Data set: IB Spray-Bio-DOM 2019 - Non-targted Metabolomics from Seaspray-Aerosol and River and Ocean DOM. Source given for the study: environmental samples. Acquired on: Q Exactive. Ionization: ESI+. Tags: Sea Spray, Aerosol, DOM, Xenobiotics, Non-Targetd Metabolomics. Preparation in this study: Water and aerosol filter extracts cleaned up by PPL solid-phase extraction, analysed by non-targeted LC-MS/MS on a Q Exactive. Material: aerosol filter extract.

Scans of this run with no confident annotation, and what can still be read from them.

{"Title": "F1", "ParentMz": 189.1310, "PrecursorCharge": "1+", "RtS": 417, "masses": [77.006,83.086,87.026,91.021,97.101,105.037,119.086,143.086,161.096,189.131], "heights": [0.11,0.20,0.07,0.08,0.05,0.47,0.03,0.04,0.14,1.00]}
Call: Likely formula C10H20OS ([M+H]+, ion C10H21OS+).
Peak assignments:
- 189.131 C10H21OS+ precursor
- 105.037 C4H9OS+ loss of C6H12
- 97.101 C7H13+ loss of C3H8OS
- 91.021 C3H7OS+ loss of C7H14
- 87.026 C4H7S+
- 83.086 C6H11+
- 77.006 C2H5OS+
Chance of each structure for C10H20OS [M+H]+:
- CCCCCCCCCC=S=O (in silico): 14%
- not listed: 86%

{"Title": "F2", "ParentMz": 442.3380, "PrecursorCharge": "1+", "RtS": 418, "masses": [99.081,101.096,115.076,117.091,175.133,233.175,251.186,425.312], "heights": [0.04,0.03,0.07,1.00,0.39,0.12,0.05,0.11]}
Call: Tentatively PPG (7), CC(O)COC(C)COC(C)COC(C)COC(C)COC(C)COC(C)CO (C21H44O8, [M+NH4]+). Likely class: Organooxygen compounds.
Peak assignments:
- 425.312 C21H45O8+ loss of NH3
- 251.186 C12H27O5+
- 233.175 C12H25O4+
- 175.133 C9H19O3+
- 117.091 C6H13O2+
- 115.076 C6H11O2+
- 99.081 C6H11O+
Chance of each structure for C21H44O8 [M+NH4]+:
- PPG (7), CC(O)COC(C)COC(C)COC(C)COC(C)COC(C)COC(C)CO: 67%
- CC(O)COCC(C)OCC(C)OCC(C)OCC(C)OCC(C)OCC(C)O: 4%
- not listed: 29%

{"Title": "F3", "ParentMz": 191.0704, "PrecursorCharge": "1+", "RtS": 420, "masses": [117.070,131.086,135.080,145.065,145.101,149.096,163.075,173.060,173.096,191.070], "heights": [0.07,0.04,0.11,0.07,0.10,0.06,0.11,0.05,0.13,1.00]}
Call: Tentative composition C11H11O3+.
Peak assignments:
- 191.070 C11H11O3+ precursor
- 173.060 C11H9O2+ loss of H2O
- 163.075 C10H11O2+ loss of CO
- 145.065 C10H9O+ loss of CH2O2
- 135.080 C9H11O+ loss of C2O2
- 117.070 C9H9+ loss of C2H2O3

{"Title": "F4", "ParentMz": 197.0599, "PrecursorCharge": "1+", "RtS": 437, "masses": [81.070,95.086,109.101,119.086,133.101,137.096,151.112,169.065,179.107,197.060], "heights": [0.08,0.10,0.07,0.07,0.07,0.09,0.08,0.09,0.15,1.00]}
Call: Tentative composition C13H9O2+.

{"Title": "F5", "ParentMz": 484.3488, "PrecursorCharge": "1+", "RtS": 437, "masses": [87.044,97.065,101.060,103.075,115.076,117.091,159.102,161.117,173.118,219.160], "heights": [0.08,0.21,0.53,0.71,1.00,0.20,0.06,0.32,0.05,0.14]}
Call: Likely formula C23H46O9 ([M+NH4]+, ion C23H50NO9+).
Peak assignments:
- 219.160 C11H23O4+
- 173.118 C9H17O3+
- 161.117 C8H17O3+
- 159.102 C8H15O3+
- 117.091 C6H13O2+
- 115.076 C6H11O2+
- 103.075 C5H11O2+
- 101.060 C5H9O2+
- 97.065 C6H9O+
- 87.044 C4H7O2+

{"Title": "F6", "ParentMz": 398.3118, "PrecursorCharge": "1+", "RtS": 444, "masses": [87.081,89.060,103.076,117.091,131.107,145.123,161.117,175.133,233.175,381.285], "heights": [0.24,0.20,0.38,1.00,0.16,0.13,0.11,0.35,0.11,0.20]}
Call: Likely formula C19H40O7 ([M+NH4]+, ion C19H44NO7+). Likely class: Organooxygen compounds.
Peak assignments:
- 381.285 C19H41O7+ loss of NH3
- 175.133 C9H19O3+
- 161.117 C8H17O3+
- 145.123 C8H17O2+
- 131.107 C7H15O2+
- 117.091 C6H13O2+
- 103.076 C5H11O2+
- 89.060 C4H9O2+
- 87.081 C5H11O+
Chance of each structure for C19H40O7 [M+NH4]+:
- COCC(C)OCC(C)OCC(C)OCC(C)OCC(C)OCC(C)O: 7%
- COCCCOCCCOCCCOCCCOCCCOCCCO: 7%
- COC(C)COC(C)COC(C)COC(C)COC(C)COC(C)CO: 4%
- not listed: 82%

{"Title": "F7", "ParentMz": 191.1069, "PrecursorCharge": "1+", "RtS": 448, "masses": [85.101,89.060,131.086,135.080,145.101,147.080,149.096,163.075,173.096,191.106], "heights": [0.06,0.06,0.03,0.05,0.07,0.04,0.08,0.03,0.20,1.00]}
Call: Ion formula C12H15O2+; adduct and structure open. A better scan would help confirm this.
Peak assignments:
- 191.106 C12H15O2+ precursor
- 173.096 C12H13O+ loss of H2O
- 163.075 C10H11O2+ loss of C2H4
- 149.096 C10H13O+ loss of C2H2O
- 147.080 C10H11O+ loss of C2H4O
- 145.101 C11H13+ loss of CH2O2
- 135.080 C9H11O+ loss of C3H4O
- 131.086 C10H11+ loss of C2H4O2

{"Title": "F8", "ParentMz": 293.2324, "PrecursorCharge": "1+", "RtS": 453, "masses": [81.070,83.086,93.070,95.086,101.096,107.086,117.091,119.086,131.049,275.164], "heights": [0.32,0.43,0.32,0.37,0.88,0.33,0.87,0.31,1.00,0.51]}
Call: Likely formula C15H32O5 ([M+H]+, ion C15H33O5+).
Peak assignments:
- 119.086 C9H11+
- 117.091 C6H13O2+
- 107.086 C8H11+
- 101.096 C6H13O+
- 95.086 C7H11+
- 93.070 C7H9+
- 83.086 C6H11+
- 81.070 C6H9+

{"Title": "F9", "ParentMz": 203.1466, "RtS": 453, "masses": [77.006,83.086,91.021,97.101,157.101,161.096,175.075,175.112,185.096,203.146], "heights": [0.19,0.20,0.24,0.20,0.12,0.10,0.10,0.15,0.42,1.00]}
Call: Tentative composition C11H23OS+. This spectrum alone may not be enough to confirm it.

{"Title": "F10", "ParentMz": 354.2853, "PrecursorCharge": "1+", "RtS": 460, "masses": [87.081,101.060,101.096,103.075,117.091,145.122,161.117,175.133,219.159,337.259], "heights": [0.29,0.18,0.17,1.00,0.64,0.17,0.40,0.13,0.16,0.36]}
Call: Tentative composition C17H40NO6+.
Peak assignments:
- 337.259 C17H37O6+ loss of NH3
- 175.133 C9H19O3+
- 161.117 C8H17O3+
- 145.122 C8H17O2+
- 117.091 C6H13O2+
- 103.075 C5H11O2+
- 101.096 C6H13O+
- 101.060 C5H9O2+
- 87.081 C5H11O+

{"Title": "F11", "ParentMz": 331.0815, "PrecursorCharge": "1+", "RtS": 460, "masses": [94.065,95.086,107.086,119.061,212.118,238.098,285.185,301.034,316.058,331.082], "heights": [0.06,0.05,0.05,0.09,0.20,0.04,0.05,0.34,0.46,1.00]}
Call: Tentative composition C17H15O7+.
Peak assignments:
- 331.082 C17H15O7+ precursor
- 316.058 C16H12O7+•
- 301.034 C15H9O7+ loss of C2H6

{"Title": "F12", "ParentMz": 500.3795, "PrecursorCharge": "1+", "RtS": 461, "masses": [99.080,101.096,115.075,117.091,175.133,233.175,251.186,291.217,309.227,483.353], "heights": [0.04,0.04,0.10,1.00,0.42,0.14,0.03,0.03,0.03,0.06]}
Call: [M+NH4]+ of C24H50O9, probably PPG (8), CC(O)COC(C)COC(C)COC(C)COC(C)COC(C)COC(C)COC(C)CO.
Peak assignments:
- 483.353 C24H51O9+ loss of NH3
- 233.175 C12H25O4+
- 175.133 C9H19O3+
- 117.091 C6H13O2+
- 115.075 C6H11O2+
- 99.080 C6H11O+
Chance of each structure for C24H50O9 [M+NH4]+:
- PPG (8), CC(O)COC(C)COC(C)COC(C)COC(C)COC(C)COC(C)COC(C)CO: 77%
- OCCCOCCCOCCCOCCCOCCCOCCCOCCCOCCCO: 5%
- CC(O)COC(C)COC(C)COC(C)COCC(C)OCC(C)OCC(C)OCC(C)O: 4%
- not listed: 14%

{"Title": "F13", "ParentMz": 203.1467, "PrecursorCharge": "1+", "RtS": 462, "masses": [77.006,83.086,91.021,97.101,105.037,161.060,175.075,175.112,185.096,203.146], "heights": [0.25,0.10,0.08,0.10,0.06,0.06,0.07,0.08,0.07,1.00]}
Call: Tentative composition C11H23OS+. This spectrum alone may not be enough to confirm it.
Peak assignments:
- 203.146 C11H23OS+ precursor
- 105.037 C4H9OS+ loss of C7H14
- 97.101 C7H13+
- 91.021 C3H7OS+
- 83.086 C6H11+
- 77.006 C2H5OS+

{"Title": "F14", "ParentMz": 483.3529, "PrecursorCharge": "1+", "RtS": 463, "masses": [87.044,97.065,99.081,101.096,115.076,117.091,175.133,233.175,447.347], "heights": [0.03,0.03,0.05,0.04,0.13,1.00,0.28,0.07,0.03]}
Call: Tentatively PPG (8), CC(O)COC(C)COC(C)COC(C)COC(C)COC(C)COC(C)COC(C)CO (C24H50O9, [M+H]+). Likely class: Organooxygen compounds.
Peak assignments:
- 233.175 C12H25O4+
- 175.133 C9H19O3+
- 117.091 C6H13O2+
- 115.076 C6H11O2+
- 99.081 C6H11O+
Chance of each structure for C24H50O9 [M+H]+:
- PPG (8), CC(O)COC(C)COC(C)COC(C)COC(C)COC(C)COC(C)COC(C)CO: 63%
- CC(O)COC(C)COC(C)COC(C)COCC(C)OCC(C)OCC(C)OCC(C)O: 6%
- OCCCOCCCOCCCOCCCOCCCOCCCOCCCOCCCO: 6%
- not listed: 25%

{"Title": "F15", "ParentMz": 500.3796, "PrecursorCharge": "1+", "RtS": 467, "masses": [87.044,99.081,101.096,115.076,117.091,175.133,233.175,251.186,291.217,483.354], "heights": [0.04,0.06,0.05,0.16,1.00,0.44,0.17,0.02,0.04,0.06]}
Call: [M+NH4]+ of C24H50O9, probably PPG (8), CC(O)COC(C)COC(C)COC(C)COC(C)COC(C)COC(C)COC(C)CO.
Peak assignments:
- 483.354 C24H51O9+ loss of NH3
- 233.175 C12H25O4+
- 175.133 C9H19O3+
- 117.091 C6H13O2+
- 115.076 C6H11O2+
- 101.096 C6H13O+
- 99.081 C6H11O+
Chance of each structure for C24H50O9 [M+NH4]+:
- PPG (8), CC(O)COC(C)COC(C)COC(C)COC(C)COC(C)COC(C)COC(C)CO: 77%
- OCCCOCCCOCCCOCCCOCCCOCCCOCCCOCCCO: 5%
- CC(O)COC(C)COC(C)COC(C)COCC(C)OCC(C)OCC(C)OCC(C)O: 4%
- not listed: 14%

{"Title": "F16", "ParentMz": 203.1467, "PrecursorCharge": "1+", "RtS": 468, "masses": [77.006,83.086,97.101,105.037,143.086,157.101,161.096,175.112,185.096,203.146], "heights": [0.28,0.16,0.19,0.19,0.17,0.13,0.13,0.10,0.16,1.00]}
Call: Tentative composition C11H23OS+. This spectrum alone may not be enough to confirm it.

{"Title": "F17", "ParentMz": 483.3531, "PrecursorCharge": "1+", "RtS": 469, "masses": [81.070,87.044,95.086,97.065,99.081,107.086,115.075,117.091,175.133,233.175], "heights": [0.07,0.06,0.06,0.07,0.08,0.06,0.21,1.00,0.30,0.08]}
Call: Likely PPG (8), CC(O)COC(C)COC(C)COC(C)COC(C)COC(C)COC(C)COC(C)CO or a close isomer (C24H50O9, [M+H]+). Likely class: Organooxygen compounds.
Peak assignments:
- 233.175 C12H25O4+
- 175.133 C9H19O3+
- 117.091 C6H13O2+
- 115.075 C6H11O2+
- 107.086 C8H11+
- 99.081 C6H11O+
- 97.065 C6H9O+
- 95.086 C7H11+
- 87.044 C4H7O2+
- 81.070 C6H9+
Chance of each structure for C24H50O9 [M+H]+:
- PPG (8), CC(O)COC(C)COC(C)COC(C)COC(C)COC(C)COC(C)COC(C)CO: 32%
- CC(O)COC(C)COC(C)COC(C)COCC(C)OCC(C)OCC(C)OCC(C)O: 6%
- not listed: 62%

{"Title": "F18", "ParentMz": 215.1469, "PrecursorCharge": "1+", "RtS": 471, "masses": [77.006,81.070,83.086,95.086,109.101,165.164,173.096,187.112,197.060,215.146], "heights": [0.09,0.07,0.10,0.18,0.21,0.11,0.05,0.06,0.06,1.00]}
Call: Likely formula C12H22OS ([M+H]+, ion C12H23OS+).
Peak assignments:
- 215.146 C12H23OS+ precursor
- 165.164 C12H21+ loss of H2OS
- 109.101 C8H13+
- 95.086 C7H11+
- 83.086 C6H11+
- 81.070 C6H9+
- 77.006 C2H5OS+

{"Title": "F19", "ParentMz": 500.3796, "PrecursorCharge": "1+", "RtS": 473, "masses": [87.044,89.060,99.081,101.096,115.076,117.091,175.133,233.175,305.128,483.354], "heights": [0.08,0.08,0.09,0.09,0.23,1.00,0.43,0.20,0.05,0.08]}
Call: [M+NH4]+ of C24H50O9, probably PPG (8), CC(O)COC(C)COC(C)COC(C)COC(C)COC(C)COC(C)COC(C)CO.
Peak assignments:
- 483.354 C24H51O9+ loss of NH3
- 233.175 C12H25O4+
- 175.133 C9H19O3+
- 117.091 C6H13O2+
- 115.076 C6H11O2+
- 101.096 C6H13O+
- 99.081 C6H11O+
- 89.060 C4H9O2+ (*COC(C)CO)
- 87.044 C4H7O2+
Chance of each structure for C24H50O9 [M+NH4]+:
- PPG (8), CC(O)COC(C)COC(C)COC(C)COC(C)COC(C)COC(C)COC(C)CO: 74%
- OCCCOCCCOCCCOCCCOCCCOCCCOCCCOCCCO: 5%
- CC(O)COC(C)COC(C)COC(C)COCC(C)OCC(C)OCC(C)OCC(C)O: 4%
- not listed: 17%

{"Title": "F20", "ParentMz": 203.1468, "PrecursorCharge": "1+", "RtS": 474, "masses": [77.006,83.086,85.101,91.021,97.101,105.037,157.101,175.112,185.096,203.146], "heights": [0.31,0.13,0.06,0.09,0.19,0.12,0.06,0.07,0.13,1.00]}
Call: Likely formula C11H22OS ([M+H]+, ion C11H23OS+).
Peak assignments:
- 203.146 C11H23OS+ precursor
- 105.037 C4H9OS+ loss of C7H14
- 97.101 C7H13+
- 91.021 C3H7OS+
- 85.101 C6H13+
- 83.086 C6H11+
- 77.006 C2H5OS+

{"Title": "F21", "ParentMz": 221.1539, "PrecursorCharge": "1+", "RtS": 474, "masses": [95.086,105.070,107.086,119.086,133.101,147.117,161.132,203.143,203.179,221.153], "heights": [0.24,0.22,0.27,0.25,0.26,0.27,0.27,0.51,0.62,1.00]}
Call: Ion formula C14H21O2+; adduct and structure open.
Peak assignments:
- 221.153 C14H21O2+ precursor
- 203.143 C14H19O+ loss of H2O
- 161.132 C12H17+ loss of C2H4O2
- 147.117 C11H15+ loss of C3H6O2
- 133.101 C10H13+ loss of C4H8O2
- 119.086 C9H11+
- 107.086 C8H11+
- 105.070 C8H9+
- 95.086 C7H11+

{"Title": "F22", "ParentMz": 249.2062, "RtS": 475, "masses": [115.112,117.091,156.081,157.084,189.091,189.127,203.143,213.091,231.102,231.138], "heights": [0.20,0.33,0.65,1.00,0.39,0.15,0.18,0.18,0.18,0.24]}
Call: Tentative composition C13H29O4+. A better scan would help confirm this.

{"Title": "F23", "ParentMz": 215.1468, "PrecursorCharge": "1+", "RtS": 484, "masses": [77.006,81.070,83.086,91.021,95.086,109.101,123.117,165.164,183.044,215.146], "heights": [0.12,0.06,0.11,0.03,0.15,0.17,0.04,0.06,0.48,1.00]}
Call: Likely formula C12H22OS ([M+H]+, ion C12H23OS+).
Peak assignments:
- 215.146 C12H23OS+ precursor
- 165.164 C12H21+ loss of H2OS
- 123.117 C9H15+ loss of C3H8OS
- 109.101 C8H13+
- 95.086 C7H11+
- 91.021 C3H7OS+
- 83.086 C6H11+
- 81.070 C6H9+
- 77.006 C2H5OS+

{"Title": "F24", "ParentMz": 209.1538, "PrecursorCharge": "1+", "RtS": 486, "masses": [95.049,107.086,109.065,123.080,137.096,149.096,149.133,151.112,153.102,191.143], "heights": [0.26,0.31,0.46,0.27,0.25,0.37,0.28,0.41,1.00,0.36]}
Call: Likely formula C13H20O2 ([M+H]+, ion C13H21O2+).
Peak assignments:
- 191.143 C13H19O+ loss of H2O
- 151.112 C10H15O+ loss of C3H6O
- 149.133 C11H17+ loss of C2H4O2
- 149.096 C10H13O+ loss of C3H8O
- 137.096 C9H13O+ loss of C4H8O
- 123.080 C8H11O+ loss of C5H10O
- 109.065 C7H9O+
- 107.086 C8H11+
- 95.049 C6H7O+

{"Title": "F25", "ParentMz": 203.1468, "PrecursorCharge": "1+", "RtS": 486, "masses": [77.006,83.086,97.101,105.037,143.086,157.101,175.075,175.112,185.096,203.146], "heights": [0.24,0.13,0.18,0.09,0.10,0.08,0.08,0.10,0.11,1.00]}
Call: Tentative composition C11H23OS+. This spectrum alone may not be enough to confirm it.

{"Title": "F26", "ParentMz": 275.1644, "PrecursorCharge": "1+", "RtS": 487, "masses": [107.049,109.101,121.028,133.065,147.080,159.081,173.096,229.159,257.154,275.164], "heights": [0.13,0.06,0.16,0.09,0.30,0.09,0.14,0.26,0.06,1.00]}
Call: Tentatively Podocarpic acid, CC1(C(=O)O)CCCC2(C)c3cc(O)ccc3CCC12 (C17H22O3, [M+H]+).
Peak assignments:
- 275.164 C17H23O3+ precursor
- 257.154 C17H21O2+ loss of H2O
- 229.159 C16H21O+ loss of CH2O2
- 173.096 C12H13O+
- 159.081 C11H11O+
- 147.080 C10H11O+
- 133.065 C9H9O+
- 121.028 C7H5O2+
- 109.101 C8H13+
- 107.049 C7H7O+
Chance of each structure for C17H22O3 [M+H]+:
- Podocarpic acid, CC1(C(=O)O)CCCC2(C)c3cc(O)ccc3CCC12: 60%
- 13-Hydroxy-8,11,13-podocarpatrien-18-oic acid, CC1(C(=O)O)CCCC2(C)c3ccc(O)cc3CCC12: 9%
- CC12CCC(=O)C=C1CCC1C2=CCCC1(C)C(=O)O: 7%
- not listed: 24%

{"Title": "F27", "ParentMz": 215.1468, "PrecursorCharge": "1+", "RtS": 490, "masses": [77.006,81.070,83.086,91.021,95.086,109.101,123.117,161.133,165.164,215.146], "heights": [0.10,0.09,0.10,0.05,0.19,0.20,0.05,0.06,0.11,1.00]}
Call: Likely formula C12H22OS ([M+H]+, ion C12H23OS+).
Peak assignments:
- 215.146 C12H23OS+ precursor
- 165.164 C12H21+ loss of H2OS
- 161.133 C12H17+ loss of H6OS
- 123.117 C9H15+ loss of C3H8OS
- 109.101 C8H13+
- 95.086 C7H11+
- 91.021 C3H7OS+
- 83.086 C6H11+
- 81.070 C6H9+
- 77.006 C2H5OS+

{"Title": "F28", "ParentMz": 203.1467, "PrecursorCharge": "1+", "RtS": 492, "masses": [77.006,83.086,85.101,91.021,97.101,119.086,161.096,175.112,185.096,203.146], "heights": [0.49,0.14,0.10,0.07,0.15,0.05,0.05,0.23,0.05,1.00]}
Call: Likely formula C11H22OS ([M+H]+, ion C11H23OS+).
Peak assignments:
- 203.146 C11H23OS+ precursor
- 97.101 C7H13+
- 91.021 C3H7OS+
- 85.101 C6H13+
- 83.086 C6H11+
- 77.006 C2H5OS+

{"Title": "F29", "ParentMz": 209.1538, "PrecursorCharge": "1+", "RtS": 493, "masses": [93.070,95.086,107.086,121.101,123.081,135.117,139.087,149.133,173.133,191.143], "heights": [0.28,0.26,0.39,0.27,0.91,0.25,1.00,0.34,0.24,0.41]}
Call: Ion formula C13H21O2+; adduct and structure open.
Peak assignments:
- 191.143 C13H19O+ loss of H2O
- 173.133 C13H17+ loss of 2 H2O
- 149.133 C11H17+ loss of C2H4O2
- 135.117 C10H15+ loss of C3H6O2
- 123.081 C8H11O+ loss of C5H10O
- 107.086 C8H11+
- 95.086 C7H11+
- 93.070 C7H9+
Chance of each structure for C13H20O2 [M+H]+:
- CC(=O)C=CC12OC1(C)CCCC2(C)C: 11%
- 3,3,5-trimethyl-4-[(E)-3-oxobut-1-enyl]cyclohexan-1-one, CC(=O)C=CC1C(C)CC(=O)CC1(C)C: 3%
- not listed: 86%

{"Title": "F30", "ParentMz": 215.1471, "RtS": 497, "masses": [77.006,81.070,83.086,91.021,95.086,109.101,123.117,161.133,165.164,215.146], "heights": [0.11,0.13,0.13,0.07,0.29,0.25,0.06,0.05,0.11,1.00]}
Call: Likely formula C12H22OS ([M+H]+, ion C12H23OS+).
Peak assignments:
- 215.146 C12H23OS+ precursor
- 165.164 C12H21+ loss of H2OS
- 161.133 C12H17+ loss of H6OS
- 123.117 C9H15+ loss of C3H8OS
- 109.101 C8H13+
- 95.086 C7H11+
- 91.021 C3H7OS+
- 83.086 C6H11+
- 81.070 C6H9+
- 77.006 C2H5OS+

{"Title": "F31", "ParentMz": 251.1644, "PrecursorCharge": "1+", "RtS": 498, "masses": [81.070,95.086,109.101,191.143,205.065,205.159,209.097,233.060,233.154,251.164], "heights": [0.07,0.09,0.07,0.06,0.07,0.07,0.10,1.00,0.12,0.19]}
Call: Ion formula C15H23O3+; adduct and structure open. Some main peaks are unassigned, so the spectrum may be mixed.

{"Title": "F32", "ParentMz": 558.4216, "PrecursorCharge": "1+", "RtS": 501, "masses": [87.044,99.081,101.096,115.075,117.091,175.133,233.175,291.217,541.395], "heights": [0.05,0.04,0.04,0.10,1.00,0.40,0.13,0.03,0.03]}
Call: Tentatively PPG (9), CC(O)COC(C)COC(C)COC(C)COC(C)COC(C)COC(C)COC(C)COC(C)CO (C27H56O10, [M+NH4]+).
Peak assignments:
- 233.175 C12H25O4+
- 175.133 C9H19O3+
- 117.091 C6H13O2+
- 115.075 C6H11O2+
- 99.081 C6H11O+
- 87.044 C4H7O2+
Chance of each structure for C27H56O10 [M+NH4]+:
- PPG (9), CC(O)COC(C)COC(C)COC(C)COC(C)COC(C)COC(C)COC(C)COC(C)CO: 67%
- not listed: 33%

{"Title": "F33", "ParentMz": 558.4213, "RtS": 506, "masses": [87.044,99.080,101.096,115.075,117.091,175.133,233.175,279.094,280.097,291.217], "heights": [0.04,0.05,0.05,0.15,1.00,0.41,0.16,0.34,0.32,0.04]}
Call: Likely PPG (9), CC(O)COC(C)COC(C)COC(C)COC(C)COC(C)COC(C)COC(C)COC(C)CO or a close isomer (C27H56O10, [M+NH4]+).
Peak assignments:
- 233.175 C12H25O4+
- 175.133 C9H19O3+
- 117.091 C6H13O2+
- 115.075 C6H11O2+
- 101.096 C6H13O+
- 99.080 C6H11O+
- 87.044 C4H7O2+
Chance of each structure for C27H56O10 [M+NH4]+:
- PPG (9), CC(O)COC(C)COC(C)COC(C)COC(C)COC(C)COC(C)COC(C)COC(C)CO: 40%
- not listed: 60%

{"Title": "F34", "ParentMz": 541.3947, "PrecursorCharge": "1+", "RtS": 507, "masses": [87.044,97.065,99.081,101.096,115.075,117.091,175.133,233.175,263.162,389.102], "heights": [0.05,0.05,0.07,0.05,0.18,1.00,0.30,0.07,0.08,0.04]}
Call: Tentatively PPG (9), CC(O)COC(C)COC(C)COC(C)COC(C)COC(C)COC(C)COC(C)COC(C)CO (C27H56O10, [M+H]+).
Peak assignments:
- 233.175 C12H25O4+
- 175.133 C9H19O3+
- 117.091 C6H13O2+
- 115.075 C6H11O2+
- 101.096 C6H13O+
- 99.081 C6H11O+
- 97.065 C6H9O+
- 87.044 C4H7O2+
Chance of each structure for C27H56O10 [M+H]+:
- PPG (9), CC(O)COC(C)COC(C)COC(C)COC(C)COC(C)COC(C)COC(C)COC(C)CO: 65%
- not listed: 35%
